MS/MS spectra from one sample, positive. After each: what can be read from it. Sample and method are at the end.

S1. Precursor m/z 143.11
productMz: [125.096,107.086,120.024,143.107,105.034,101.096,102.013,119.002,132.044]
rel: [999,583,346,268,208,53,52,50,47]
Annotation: No formula scored well. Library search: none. Retention 2.5 min.

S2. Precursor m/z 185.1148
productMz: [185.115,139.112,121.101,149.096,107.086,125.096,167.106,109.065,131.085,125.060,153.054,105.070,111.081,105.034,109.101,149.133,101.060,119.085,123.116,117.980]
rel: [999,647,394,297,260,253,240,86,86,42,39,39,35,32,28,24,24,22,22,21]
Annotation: Fragments with one fitting formula: 125.060 C7H9O2+, 111.081 C7H11O+, 109.065 C7H9O+. No formula scored well. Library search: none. Retention 2.4 min.

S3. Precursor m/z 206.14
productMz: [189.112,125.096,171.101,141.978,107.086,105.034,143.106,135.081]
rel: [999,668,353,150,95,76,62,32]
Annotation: Fragments with one fitting formula: 143.106 C8H15O2+. No formula scored well. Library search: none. Retention 2.4 min.

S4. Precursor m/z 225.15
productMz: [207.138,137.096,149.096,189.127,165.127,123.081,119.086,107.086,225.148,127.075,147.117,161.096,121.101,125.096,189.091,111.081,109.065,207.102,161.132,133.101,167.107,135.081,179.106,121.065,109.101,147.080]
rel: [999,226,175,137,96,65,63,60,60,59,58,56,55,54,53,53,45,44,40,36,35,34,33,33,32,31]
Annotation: Fragments with one fitting formula: 165.127 C11H17O+, 149.096 C10H13O+, 147.117 C11H15+, 137.096 C9H13O+, 127.075 C7H11O2+, 125.096 C8H13O+, 123.081 C8H11O+, 119.086 C9H11+, 111.081 C7H11O+, 107.086 C8H11+. No formula scored well. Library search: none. Retention 2.5 min.

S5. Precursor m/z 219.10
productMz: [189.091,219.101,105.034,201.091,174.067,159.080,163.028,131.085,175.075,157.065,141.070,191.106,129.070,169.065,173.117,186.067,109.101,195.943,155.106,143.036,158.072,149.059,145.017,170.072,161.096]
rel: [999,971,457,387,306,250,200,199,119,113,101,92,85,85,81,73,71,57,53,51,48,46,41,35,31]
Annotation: Fragments with one fitting formula: 155.106 C9H15O2+, 141.070 C11H9+, 131.085 C10H11+, 129.070 C10H9+, 109.101 C8H13+. No formula scored well. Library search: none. Retention 2.5 min.

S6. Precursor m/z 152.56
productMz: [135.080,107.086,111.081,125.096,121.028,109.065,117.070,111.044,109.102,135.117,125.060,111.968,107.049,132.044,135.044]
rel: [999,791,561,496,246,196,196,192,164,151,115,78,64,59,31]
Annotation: No formula scored well. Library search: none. Retention 2.4 min.

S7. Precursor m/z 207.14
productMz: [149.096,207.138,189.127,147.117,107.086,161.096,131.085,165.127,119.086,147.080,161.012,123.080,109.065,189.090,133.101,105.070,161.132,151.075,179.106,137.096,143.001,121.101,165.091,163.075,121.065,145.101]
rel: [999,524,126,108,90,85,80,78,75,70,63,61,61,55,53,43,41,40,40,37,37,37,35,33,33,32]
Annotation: Fragments with one fitting formula: 133.101 C10H13+, 119.086 C9H11+, 109.065 C7H9O+, 107.086 C8H11+. No formula scored well. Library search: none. Retention 2.4 min.

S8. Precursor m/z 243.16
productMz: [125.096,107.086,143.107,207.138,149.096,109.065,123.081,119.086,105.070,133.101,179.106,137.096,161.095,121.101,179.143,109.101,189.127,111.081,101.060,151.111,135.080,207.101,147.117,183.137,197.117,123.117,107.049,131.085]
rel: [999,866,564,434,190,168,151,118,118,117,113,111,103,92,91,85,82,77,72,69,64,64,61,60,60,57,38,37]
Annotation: Fragments with one fitting formula: 151.111 C10H15O+, 143.107 C8H15O2+, 137.096 C9H13O+, 125.096 C8H13O+, 123.117 C9H15+, 123.081 C8H11O+, 111.081 C7H11O+, 109.101 C8H13+, 109.065 C7H9O+, 107.086 C8H11+, 101.060 C5H9O2+. No formula scored well. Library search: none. Retention 2.5 min.

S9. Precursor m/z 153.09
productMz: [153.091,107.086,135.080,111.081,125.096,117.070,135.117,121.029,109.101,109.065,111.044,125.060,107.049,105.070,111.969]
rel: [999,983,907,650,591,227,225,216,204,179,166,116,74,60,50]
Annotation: Fragments with one fitting formula: 135.080 C9H11O+, 125.096 C8H13O+, 125.060 C7H9O2+, 111.081 C7H11O+, 111.044 C6H7O2+, 109.101 C8H13+, 109.065 C7H9O+, 107.086 C8H11+, 107.049 C7H7O+, 105.070 C8H9+. No formula scored well. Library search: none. Retention 2.4 min.

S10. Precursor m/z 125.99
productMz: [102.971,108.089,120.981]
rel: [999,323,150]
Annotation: Likely inorganic or metal-containing ion. Retention 2.5 min.

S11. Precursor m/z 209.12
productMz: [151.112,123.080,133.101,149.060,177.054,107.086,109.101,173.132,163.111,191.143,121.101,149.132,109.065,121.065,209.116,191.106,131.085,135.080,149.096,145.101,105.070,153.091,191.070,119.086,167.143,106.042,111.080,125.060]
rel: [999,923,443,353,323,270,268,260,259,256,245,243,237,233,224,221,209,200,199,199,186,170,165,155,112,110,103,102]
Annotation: No formula scored well. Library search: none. Retention 2.4 min.

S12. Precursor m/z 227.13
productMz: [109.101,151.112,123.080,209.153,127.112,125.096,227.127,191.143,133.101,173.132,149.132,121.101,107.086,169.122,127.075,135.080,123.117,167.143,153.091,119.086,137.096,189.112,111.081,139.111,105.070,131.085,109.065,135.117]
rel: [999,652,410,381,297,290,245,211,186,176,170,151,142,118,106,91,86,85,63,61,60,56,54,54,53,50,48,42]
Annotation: Fragments with one fitting formula: 173.132 C13H17+, 149.132 C11H17+, 133.101 C10H13+, 123.117 C9H15+, 119.086 C9H11+, 109.101 C8H13+, 107.086 C8H11+, 105.070 C8H9+. No formula scored well. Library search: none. Retention 2.5 min.

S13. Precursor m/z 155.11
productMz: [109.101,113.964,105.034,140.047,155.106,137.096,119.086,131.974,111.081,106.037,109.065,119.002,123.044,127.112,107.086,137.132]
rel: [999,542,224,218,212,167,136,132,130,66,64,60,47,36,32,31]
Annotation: No formula scored well. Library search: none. Retention 2.5 min.

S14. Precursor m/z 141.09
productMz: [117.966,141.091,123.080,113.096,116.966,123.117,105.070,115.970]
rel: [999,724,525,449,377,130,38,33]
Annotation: Fragments with one fitting formula: 123.080 C8H11O+, 113.096 C7H13O+. No formula scored well. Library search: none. Retention 2.5 min.

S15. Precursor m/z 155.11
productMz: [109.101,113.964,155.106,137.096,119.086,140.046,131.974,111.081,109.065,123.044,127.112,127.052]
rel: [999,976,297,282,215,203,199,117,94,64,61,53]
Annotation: No formula scored well. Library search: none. Retention 2.4 min.

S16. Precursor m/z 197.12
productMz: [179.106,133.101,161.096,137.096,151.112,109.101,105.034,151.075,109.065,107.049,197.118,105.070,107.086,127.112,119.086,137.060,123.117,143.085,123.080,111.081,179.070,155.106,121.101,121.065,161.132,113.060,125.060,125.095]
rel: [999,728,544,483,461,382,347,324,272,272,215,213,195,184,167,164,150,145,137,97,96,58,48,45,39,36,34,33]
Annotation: Fragments with one fitting formula: 143.085 C11H11+. No formula scored well. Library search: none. Retention 2.4 min.

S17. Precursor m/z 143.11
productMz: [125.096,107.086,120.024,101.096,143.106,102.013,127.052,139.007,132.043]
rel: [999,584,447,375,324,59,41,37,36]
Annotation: No formula scored well. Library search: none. Retention 2.4 min.

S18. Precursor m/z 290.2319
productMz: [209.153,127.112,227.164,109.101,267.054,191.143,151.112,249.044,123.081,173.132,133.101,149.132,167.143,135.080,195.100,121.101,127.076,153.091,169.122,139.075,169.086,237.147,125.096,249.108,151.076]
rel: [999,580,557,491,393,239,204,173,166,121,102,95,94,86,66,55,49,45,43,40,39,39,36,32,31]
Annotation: Fragments with one fitting formula: 127.112 C8H15O+. No formula scored well. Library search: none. Retention 2.4 min.

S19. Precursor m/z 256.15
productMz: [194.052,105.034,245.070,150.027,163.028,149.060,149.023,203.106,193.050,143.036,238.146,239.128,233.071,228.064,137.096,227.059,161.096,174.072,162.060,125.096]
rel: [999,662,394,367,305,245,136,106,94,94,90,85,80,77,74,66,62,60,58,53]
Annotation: Fragments with one fitting formula: 137.096 C9H13O+. No formula scored well. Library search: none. Retention 2.5 min.

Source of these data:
The study covers: Homo sapiens, Felis catus
Instrument: qExactive
Extract: 70% methanol swab extract
Method: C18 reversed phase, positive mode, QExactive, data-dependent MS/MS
Project: Fermentation Festival Samples GNPS
Tags: Fermentation
